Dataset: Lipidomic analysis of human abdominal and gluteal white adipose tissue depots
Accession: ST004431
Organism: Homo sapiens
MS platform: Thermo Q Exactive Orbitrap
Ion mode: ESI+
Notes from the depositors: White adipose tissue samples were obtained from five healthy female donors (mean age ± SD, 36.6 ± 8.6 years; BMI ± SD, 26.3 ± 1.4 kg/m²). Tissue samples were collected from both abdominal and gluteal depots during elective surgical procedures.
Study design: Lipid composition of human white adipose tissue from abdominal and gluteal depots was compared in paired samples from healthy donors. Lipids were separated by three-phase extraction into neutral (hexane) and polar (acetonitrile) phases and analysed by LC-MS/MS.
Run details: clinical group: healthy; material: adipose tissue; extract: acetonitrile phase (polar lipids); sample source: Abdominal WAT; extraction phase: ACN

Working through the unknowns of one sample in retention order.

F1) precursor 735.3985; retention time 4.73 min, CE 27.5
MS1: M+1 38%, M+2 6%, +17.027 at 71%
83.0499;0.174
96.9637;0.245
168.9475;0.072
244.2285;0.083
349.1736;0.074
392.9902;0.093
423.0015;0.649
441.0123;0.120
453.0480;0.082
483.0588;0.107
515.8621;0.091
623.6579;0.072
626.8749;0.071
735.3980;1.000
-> Ion formula probably C40H60KN2O8+. This ion alone may not settle the call.

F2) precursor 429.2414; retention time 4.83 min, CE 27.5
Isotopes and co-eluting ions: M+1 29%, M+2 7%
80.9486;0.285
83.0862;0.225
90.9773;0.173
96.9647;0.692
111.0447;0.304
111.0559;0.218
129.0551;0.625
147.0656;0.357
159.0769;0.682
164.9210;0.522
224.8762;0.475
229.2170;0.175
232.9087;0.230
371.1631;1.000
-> Ion formula probably C24H38KO4+. A better scan would help confirm this.

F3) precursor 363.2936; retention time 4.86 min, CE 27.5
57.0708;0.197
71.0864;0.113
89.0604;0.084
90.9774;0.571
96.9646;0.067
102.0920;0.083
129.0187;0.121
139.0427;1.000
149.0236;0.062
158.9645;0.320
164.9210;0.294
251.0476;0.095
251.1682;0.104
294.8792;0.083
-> Low-mass fragments fit 129.0187 C5H5O4+, 102.0920 C5H12NO+, 89.0604 C4H9O2+. The spectrum may be mixed.

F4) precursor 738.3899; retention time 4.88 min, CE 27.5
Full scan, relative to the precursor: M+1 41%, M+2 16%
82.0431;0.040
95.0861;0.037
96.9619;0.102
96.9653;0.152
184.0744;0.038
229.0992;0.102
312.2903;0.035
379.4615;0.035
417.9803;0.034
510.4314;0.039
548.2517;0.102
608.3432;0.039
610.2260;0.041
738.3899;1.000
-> Ion formula probably C42H57KN3O6+. This ion alone may not settle the call.

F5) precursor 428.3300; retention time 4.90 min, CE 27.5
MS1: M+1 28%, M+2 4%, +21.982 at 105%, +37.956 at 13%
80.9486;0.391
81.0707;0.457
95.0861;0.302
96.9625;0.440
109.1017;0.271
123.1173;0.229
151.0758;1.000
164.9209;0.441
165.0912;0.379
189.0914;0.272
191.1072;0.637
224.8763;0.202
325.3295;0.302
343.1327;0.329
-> Low-mass fragments fit 151.0758 C9H11O2+, 123.1173 C9H15+, 109.1017 C8H13+, 95.0861 C7H11+.

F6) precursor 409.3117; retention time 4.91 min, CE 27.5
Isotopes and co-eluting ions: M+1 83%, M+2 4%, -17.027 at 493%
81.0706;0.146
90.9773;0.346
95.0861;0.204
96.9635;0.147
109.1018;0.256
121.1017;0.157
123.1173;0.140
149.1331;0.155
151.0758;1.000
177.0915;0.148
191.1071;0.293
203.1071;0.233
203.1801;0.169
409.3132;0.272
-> Low-mass fragments fit 151.0758 C9H11O2+, 149.1331 C11H17+, 123.1173 C9H15+, 121.1017 C9H13+, 109.1018 C8H13+, 95.0861 C7H11+, 81.0706 C6H9+.

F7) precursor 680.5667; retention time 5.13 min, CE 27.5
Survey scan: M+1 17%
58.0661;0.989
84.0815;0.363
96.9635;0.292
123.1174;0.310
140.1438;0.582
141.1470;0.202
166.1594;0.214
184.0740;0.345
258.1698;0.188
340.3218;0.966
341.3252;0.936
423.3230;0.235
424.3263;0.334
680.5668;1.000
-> Low-mass fragments fit 166.1594 C11H20N+, 140.1438 C9H18N+, 123.1174 C9H15+, 84.0815 C5H10N+.

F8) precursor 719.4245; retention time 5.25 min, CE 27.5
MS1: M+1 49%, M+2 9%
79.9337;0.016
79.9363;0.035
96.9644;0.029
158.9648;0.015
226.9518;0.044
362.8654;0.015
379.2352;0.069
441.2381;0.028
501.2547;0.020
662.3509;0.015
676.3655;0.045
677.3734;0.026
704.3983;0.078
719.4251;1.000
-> Ion formula probably C40H60N2NaO8+. This ion alone may not settle the call.

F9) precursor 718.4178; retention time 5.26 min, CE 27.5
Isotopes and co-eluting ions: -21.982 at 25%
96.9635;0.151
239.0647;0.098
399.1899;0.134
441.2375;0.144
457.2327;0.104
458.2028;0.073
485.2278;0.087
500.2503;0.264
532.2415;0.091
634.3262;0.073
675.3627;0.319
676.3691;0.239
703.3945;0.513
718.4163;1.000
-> Not annotated.

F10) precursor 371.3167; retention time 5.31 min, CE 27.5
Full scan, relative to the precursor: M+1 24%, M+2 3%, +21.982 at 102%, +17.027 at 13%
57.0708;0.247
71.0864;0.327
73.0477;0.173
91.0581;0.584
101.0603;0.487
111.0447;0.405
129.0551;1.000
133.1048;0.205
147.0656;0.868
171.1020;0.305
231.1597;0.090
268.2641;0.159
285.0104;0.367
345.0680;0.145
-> [M+H]+ of C22H42O4; best candidate, uncertain: Di(2-ethylhexyl) adipate, CCCCC(CC)COC(=O)CCCCC(=O)OCC(CC)CCCC.
Structure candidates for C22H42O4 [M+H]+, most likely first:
- Di(2-ethylhexyl) adipate, CCCCC(CC)COC(=O)CCCCC(=O)OCC(CC)CCCC: 0.67
- Dioctyl adipate, CCCCCCCCOC(=O)CCCCC(=O)OCCCCCCCC: 0.08
- none of these: 0.25
Annotated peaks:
- m/z 57.0708 C4H9+
- m/z 71.0864 C5H11+
- m/z 101.0603 C5H9O2+
- m/z 111.0447 C6H7O2+
- m/z 129.0551 C6H9O3+
- m/z 147.0656 C6H11O4+
- m/z 171.1020 C9H15O3+
- m/z 231.1597 C12H23O4+

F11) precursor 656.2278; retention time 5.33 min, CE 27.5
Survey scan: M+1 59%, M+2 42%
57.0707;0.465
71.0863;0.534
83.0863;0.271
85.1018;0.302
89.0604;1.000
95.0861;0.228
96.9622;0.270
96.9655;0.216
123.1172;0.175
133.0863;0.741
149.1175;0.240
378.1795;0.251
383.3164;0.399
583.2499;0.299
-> Low-mass fragments fit 149.1175 C7H17O3+, 133.0863 C6H13O3+, 123.1172 C9H15+, 95.0861 C7H11+, 89.0604 C4H9O2+, 85.1018 C6H13+, 83.0863 C6H11+.

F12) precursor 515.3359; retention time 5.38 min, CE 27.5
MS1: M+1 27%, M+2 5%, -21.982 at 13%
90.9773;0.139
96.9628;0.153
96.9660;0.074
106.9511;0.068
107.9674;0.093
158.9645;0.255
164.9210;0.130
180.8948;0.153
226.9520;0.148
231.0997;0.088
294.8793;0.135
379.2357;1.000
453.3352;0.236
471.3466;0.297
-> Precursor loses CO2 to 471.3466.

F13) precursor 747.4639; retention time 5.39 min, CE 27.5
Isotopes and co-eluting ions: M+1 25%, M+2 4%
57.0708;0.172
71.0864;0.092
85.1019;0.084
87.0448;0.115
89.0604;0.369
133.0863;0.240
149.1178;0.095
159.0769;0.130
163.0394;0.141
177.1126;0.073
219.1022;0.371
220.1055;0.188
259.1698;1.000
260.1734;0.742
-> Low-mass fragments fit 159.0769 C6H11N2O3+, 149.1178 C7H17O3+, 133.0863 C6H13O3+, 89.0604 C4H9O2+, 87.0448 C4H7O2+, 85.1019 C6H13+.

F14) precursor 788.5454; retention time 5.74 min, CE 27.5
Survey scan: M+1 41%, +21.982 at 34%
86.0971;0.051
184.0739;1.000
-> Probably PS 36:2, C42H78NO10P, as [M+H]+.
Annotated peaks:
- m/z 86.0971 C5H12N+
- m/z 184.0739 C5H15NO4P+

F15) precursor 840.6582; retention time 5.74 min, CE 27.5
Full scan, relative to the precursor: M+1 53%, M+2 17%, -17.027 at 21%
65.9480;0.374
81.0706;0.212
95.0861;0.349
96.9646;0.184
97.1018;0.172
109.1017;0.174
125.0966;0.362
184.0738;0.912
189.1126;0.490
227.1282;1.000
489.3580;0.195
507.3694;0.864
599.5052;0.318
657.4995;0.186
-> Low-mass fragments fit 125.0966 C8H13O+, 109.1017 C8H13+, 97.1018 C7H13+, 95.0861 C7H11+, 81.0706 C6H9+.
